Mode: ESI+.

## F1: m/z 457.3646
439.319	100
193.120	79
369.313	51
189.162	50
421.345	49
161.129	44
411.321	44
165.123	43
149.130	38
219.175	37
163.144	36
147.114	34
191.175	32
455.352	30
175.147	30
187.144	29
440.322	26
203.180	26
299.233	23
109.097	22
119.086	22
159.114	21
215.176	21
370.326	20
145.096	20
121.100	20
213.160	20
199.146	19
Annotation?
Composition C30H49O3+; not identified further. A better scan would help confirm this. Retention time: 446 s.

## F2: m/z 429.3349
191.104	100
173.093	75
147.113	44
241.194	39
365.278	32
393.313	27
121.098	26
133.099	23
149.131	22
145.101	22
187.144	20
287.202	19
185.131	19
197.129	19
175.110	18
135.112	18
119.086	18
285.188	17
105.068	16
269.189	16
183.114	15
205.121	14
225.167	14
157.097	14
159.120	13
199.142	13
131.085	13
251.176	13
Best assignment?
Composition C28H45O3+; not identified further. A better scan would help confirm this. Some main peaks are unassigned, so the spectrum may be mixed. Retention time: 447 s.

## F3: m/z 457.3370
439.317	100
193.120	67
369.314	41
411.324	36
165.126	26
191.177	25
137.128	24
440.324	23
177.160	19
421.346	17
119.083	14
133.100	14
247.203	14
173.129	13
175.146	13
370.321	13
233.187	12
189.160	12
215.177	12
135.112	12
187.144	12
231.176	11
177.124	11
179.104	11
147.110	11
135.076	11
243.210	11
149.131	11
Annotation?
By mass alone: 135.112 C5H15N2O2+. No confident formula. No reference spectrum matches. Retention time: 447 s.

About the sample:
Species: Atta texana
Mass spectrometer: maXis
Setting: fungus garden layer C
Material: fungus garden
Extract: dichloromethane-methanol (2:1)
Method: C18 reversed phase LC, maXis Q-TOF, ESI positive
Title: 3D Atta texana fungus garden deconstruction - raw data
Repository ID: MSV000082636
